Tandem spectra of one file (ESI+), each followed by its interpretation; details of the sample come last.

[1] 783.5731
373.271 = 100 C24H37O3+, 355.261 = 66 C24H35O2+, 391.282 = 51 C24H39O4+, 309.256 = 30 C23H33+, 374.275 = 28, 357.275 = 21 C24H37O2+, 356.264 = 18, 392.285 = 15, 337.250 = 14 C24H33O+, 310.259 = 8, 375.281 = 5, 358.280 = 4
-> [M+H]+ of C48H78O8; a weak lead is CC(CCC(=O)O)C1CCC2C3C(O)CC4CC(OC(=O)CCC(C)C5CCC6C7C(O)CC8CC(O)CCC8(C)C7CC(O)C56C)CCC4(C)C3CCC12C or something close to it. A better scan would help confirm this. Estimated probability 0.51. tR 5.9 min.
Structure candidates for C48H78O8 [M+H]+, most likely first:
CC(CCC(=O)O)C1CCC2C3C(O)CC4CC(OC(=O)CCC(C)C5CCC6C7C(O)CC8CC(O)CCC8(C)C7CC(O)C56C)CCC4(C)C3CCC12C, p=0.27
CC(CCC(=O)OC1CCC2(C)C(C1)CC(O)C1C2CC(O)C2(C)C(C(C)CCC(=O)O)CCC12)C1CCC2C3CCC4CC(O)CCC4(C)C3CC(O)C12C, p=0.07
CC(CCC(=O)OC1CCC2(C)C(C1)CC(O)C1C2CC(O)C2(C)C(C(C)CCC(=O)O)CCC12)C1CCC2C3C(O)CC4CC(O)CCC4(C)C3CCC12C, p=0.05
other, p=0.61

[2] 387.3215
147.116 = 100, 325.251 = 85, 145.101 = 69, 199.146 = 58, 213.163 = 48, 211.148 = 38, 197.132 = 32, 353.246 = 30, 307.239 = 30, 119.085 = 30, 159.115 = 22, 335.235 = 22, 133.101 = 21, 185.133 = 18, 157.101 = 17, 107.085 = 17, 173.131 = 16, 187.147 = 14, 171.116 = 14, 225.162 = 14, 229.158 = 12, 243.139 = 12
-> Low-mass fragments fit 173.131 C13H17+, 171.116 C13H15+, 157.101 C12H13+, 147.116 C11H15+, 145.101 C11H13+, 133.101 C10H13+, 119.085 C9H11+, 107.085 C8H11+. Candidate ion formulas, none certain: C26H43O2+ (80% of fragment height). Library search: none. tR 6.1 min.

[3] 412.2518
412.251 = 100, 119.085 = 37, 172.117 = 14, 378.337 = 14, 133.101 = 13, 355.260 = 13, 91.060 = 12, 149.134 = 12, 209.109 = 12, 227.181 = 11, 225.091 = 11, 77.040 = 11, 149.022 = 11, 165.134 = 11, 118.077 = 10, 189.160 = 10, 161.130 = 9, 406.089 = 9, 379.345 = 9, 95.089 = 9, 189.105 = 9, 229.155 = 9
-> Low-mass fragments fit 133.101 C10H13+, 119.085 C9H11+. Formula: undetermined. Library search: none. tR 6.1 min.

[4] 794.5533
389.266 = 100 C24H37O4+, 371.256 = 88 C24H35O3+, 406.293 = 37 C24H40NO4+, 372.259 = 32, 390.270 = 30, 411.248 = 25 C26H35O4+, 373.270 = 21 C24H37O3+, 391.280 = 18, 325.251 = 12 C23H33O+, 407.297 = 8, 355.259 = 7, 353.245 = 5 C24H33O2+, 281.130 = 5 C22H17+, 337.228 = 4
-> Tentative composition C48H76NO8+. This ion alone may not settle the call. Estimated probability 0.79. tR 6.1 min.

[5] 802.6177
357.278 = 100 C24H37O2+, 415.282 = 28 C26H39O4+, 358.280 = 24, 375.288 = 13 C24H39O3+, 410.330 = 12, 608.421 = 7, 339.266 = 7 C24H35O+, 433.295 = 7
-> Tentative composition C48H84NO8+. This ion alone may not settle the call. Estimated probability 0.83. tR 6.3 min.

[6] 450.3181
355.260 = 100 C24H35O2+ (C2H9NO3 lost), 337.249 = 90 C24H33O+, 147.114 = 33, 145.101 = 30 C11H13+, 338.252 = 30, 215.177 = 26, 199.148 = 23 C15H19+, 357.277 = 23 C24H37O2+ (C2H7NO3 lost), 159.114 = 22, 213.161 = 22 C16H21+, 285.220 = 22 C20H29O+, 356.262 = 21, 319.240 = 19 C24H31+, 229.156 = 19, 267.215 = 15, 107.081 = 14, 171.117 = 13, 135.115 = 12, 163.147 = 12 C12H19+, 133.100 = 12 C10H13+, 187.147 = 12 C14H19+, 173.129 = 11
-> C26H44NO5+; most likely C26H40O5 as [M+NH4]+. No structure assigned. Class: Steroids and steroid derivatives. Estimated probability 0.77. tR 6.3 min.

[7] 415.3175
413.264 = 100, 397.309 = 57 C27H41O2+ (H2O lost), 213.163 = 44 C16H21+, 145.099 = 34, 147.117 = 30 C11H15+, 159.114 = 29, 173.130 = 26, 227.177 = 25 C17H23+, 119.086 = 24 C9H11+, 133.102 = 24, 355.260 = 23 C24H35O2+ (C3H8O lost), 121.100 = 22 C9H13+, 105.070 = 22 C8H9+, 254.198 = 22, 199.145 = 20, 239.177 = 20 C18H23+, 171.116 = 19 C13H15+, 185.132 = 18 C14H17+, 255.211 = 18, 107.086 = 17 C8H11+, 161.131 = 17 C12H17+, 131.086 = 17 C10H11+
-> Ion formula C27H43O3+; adduct and structure open. Class: Steroids and steroid derivatives. Estimated probability 1.00. tR 6.4 min.

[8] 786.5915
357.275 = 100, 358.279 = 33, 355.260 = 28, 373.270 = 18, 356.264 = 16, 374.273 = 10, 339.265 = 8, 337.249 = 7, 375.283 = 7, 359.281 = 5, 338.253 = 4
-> Ion formula C48H81O8+; adduct and structure open. What was isolated is the M+1 isotope of that ion. Estimated probability 0.98. tR 6.4 min.

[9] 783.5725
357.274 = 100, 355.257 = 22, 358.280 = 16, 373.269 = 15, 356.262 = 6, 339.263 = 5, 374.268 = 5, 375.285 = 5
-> Tentative composition C48H79O8+. A better scan would help confirm this. Much of the strong signal is not assigned to this ion. tR 6.4 min.

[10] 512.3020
151.075 = 100 C9H11O2+, 126.023 = 28, 152.078 = 19, 191.105 = 17 C12H15O2+, 189.124 = 10, 177.089 = 7 C11H13O2+, 362.225 = 6, 237.223 = 6, 205.120 = 6, 109.101 = 6 C8H13+, 175.113 = 5 C9H19OS+, 369.279 = 5, 191.181 = 5, 135.082 = 5, 95.086 = 4, 145.100 = 4 C11H13+, 123.079 = 4, 112.076 = 4 C6H10NO+
-> Tentative composition C27H46NO6S+. Estimated probability 0.84. tR 6.4 min.

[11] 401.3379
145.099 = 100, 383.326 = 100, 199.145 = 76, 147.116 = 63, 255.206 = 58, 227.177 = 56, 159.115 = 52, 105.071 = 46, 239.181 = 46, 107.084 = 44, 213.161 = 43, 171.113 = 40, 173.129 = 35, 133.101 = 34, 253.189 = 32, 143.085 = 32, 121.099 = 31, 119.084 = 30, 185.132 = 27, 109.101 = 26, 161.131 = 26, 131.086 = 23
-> Ion formula C27H45O2+; adduct and structure open. Much of the strong signal is not assigned to this ion. tR 6.5 min.

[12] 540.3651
166.085 = 100 C9H12NO2+, 120.081 = 71 C8H10N+, 339.269 = 43, 321.253 = 42, 215.179 = 32 C16H23+, 504.350 = 25, 297.220 = 21 C21H29O+, 213.163 = 19 C16H21+, 201.159 = 18, 145.100 = 18 C11H13+, 161.132 = 17 C12H17+, 211.144 = 17, 187.147 = 15 C14H19+, 159.115 = 14 C12H15+, 248.125 = 14, 340.266 = 14, 121.100 = 13 C9H13+, 243.177 = 12, 177.118 = 11, 225.160 = 11, 133.099 = 11, 167.090 = 11
-> Tentatively Phe-DCA, CC(CCC(=O)NC(Cc1ccccc1)C(=O)O)C1CCC2C3CCC4CC(O)CCC4(C)C3CC(O)C12C (C33H49NO5, [M+H]+). Class: Steroids and steroid derivatives. Estimated probability 0.70. tR 6.6 min.
Structure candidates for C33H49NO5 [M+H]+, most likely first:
Phe-DCA, CC(CCC(=O)NC(Cc1ccccc1)C(=O)O)C1CCC2C3CCC4CC(O)CCC4(C)C3CC(O)C12C, p=0.70
Phenylalanine conjugated chenodeoxycholic acid, CC(CCC(=O)NC(Cc1ccccc1)C(=O)O)C1CCC2C3C(O)CC4CC(O)CCC4(C)C3CCC12C, p=0.04
other, p=0.26

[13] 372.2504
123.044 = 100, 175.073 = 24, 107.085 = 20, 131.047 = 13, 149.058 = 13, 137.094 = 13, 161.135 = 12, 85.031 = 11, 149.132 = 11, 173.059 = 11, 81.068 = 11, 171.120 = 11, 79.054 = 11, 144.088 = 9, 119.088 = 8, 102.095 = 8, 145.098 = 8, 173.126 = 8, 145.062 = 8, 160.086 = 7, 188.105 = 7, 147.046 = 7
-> Ion formula C23H34NO3+; adduct and structure open. A better scan would help confirm this. tR 6.6 min.

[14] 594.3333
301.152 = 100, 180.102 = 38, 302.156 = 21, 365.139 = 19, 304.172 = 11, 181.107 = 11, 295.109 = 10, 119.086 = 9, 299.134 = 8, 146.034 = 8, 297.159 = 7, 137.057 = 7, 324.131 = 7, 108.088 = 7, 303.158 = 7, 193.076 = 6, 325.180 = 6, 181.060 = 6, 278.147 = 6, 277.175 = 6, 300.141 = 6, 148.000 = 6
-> Tentative composition C33H45N4O6+. What was isolated is the M+1 isotope of that ion. Estimated probability 0.74. tR 7.2 min.

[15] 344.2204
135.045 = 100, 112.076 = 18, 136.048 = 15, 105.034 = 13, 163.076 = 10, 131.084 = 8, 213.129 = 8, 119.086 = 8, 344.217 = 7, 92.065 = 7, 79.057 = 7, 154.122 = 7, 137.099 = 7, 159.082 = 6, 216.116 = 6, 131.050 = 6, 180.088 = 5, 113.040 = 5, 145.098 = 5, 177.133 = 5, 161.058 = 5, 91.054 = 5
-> Tentative composition C21H30NO3+. A better scan would help confirm this. tR 7.2 min.

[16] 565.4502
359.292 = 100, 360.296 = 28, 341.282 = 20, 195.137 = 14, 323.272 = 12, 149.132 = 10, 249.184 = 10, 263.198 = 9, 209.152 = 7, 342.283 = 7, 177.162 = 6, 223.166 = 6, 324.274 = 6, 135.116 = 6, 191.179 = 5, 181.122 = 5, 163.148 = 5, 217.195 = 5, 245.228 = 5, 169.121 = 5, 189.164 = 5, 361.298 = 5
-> Low-mass fragments fit 149.132 C11H17+, 135.116 C10H15+. Formula: undetermined. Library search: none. tR 7.3 min.

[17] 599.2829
313.152 = 100 C18H21N2O3+, 314.154 = 27, 301.132 = 13 C20H17N2O+, 351.244 = 10, 221.153 = 9 C14H21O2+, 209.079 = 9 C11H13O4+, 251.113 = 9 C11H15N4O3+, 315.162 = 8, 123.038 = 7, 417.123 = 7, 427.108 = 7, 112.077 = 6, 243.118 = 6, 283.119 = 6, 132.105 = 6, 185.130 = 6, 221.110 = 6, 337.208 = 6, 320.231 = 6 C18H30N3O2+, 133.085 = 5, 234.083 = 5, 222.070 = 5 C6H12N3O6+
-> C34H39N4O6+; most likely C34H38N4O6 as [M+H]+. No structure assigned. Class: Tetrapyrroles and derivatives. A better scan would help confirm this. Estimated probability 0.87. tR 7.4 min.
Structure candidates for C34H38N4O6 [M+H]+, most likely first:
C=CC1=C(C)C(=Cc2[nH]c(Cc3[nH]c(C=C4NC(=O)C(C)=C4C=C)c(C)c3CCC(=O)O)c(CCC(=O)OC)c2C)NC1=O, p=0.06
C=CC1=C(C)C(=O)NC1=Cc1[nH]c(C(C)c2[nH]c(C=C3NC(=O)C(C)=C3C=C)c(C)c2CCC(=O)O)c(CCC(=O)O)c1C, p=0.05
C=CC1=C(C)C(=O)NC1=Cc1[nH]c(Cc2[nH]c(C=C3NC(=O)C(C)=C3C=C)c(C)c2CCC(=O)OC)c(CCC(=O)O)c1C, p=0.04
C=CC1=C(C)C(=Cc2[nH]c(Cc3[nH]c(C=C4NC(=O)C(C)=C4C=C)c(C)c3CCC(=O)OC)c(CCC(=O)O)c2C)NC1=O, p=0.04
C=CC1=C(C)C(=Cc2[nH]c(C(C)c3[nH]c(C=C4NC(=O)C(C)=C4C=C)c(C)c3CCC(=O)O)c(CCC(=O)O)c2C)NC1=O (in silico), p=0.03
other, p=0.78

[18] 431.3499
151.075 = 100 C9H11O2+, 191.105 = 52 C12H15O2+, 205.124 = 14, 255.208 = 13 C19H27+, 147.116 = 12 C11H15+, 149.095 = 9 C10H13O+, 161.127 = 8, 135.081 = 8, 178.089 = 8, 173.131 = 8 C13H17+, 193.107 = 7, 192.108 = 7, 119.084 = 7 C9H11+, 152.075 = 7, 127.111 = 6 C8H15O+, 213.161 = 5, 100.073 = 5, 177.126 = 5 C12H17O+, 100.088 = 5, 109.097 = 5, 120.093 = 5, 311.288 = 5
-> Tentative composition C28H47O3+. Estimated probability 0.87. tR 7.4 min.

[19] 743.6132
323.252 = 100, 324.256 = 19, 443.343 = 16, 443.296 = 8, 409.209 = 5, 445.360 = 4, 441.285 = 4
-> Tentative composition C45H84NaO6+. This ion alone may not settle the call. Much of the strong signal is not assigned to this ion. tR 7.5 min.

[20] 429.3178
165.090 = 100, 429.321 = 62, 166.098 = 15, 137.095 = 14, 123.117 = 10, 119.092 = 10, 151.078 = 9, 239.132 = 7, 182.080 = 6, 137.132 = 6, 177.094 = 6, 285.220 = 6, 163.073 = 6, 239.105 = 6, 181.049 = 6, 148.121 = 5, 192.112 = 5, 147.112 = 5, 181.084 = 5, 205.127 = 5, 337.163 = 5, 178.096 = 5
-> Low-mass fragments fit 137.132 C10H17+, 123.117 C9H15+. Formula: undetermined. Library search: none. tR 7.6 min.

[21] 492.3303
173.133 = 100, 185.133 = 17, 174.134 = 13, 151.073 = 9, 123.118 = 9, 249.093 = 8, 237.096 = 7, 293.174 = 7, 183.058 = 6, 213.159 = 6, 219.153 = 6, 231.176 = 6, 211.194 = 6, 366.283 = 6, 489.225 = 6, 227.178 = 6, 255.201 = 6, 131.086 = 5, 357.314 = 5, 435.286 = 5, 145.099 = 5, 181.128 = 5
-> Tentative composition C28H46NO6+. A better scan would help confirm this. tR 8.3 min.

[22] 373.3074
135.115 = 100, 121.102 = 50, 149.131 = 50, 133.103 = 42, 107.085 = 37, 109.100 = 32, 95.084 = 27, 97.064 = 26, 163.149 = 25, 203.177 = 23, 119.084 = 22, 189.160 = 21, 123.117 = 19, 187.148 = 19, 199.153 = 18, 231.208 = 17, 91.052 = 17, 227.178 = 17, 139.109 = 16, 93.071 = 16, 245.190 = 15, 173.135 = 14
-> Tentative composition C25H41O2+. tR 8.6 min.

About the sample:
Listed for the study as a whole: Homo sapiens, Bacteria
Mass spectrometer: Orbitrap Fusion
Preparation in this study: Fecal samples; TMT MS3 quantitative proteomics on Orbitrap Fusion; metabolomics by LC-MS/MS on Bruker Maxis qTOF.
Dataset: UC Severity Multiomics MSV000082094
Keywords: Ulcerative Colitis, Metaproteomics, Quantitative Proteomics
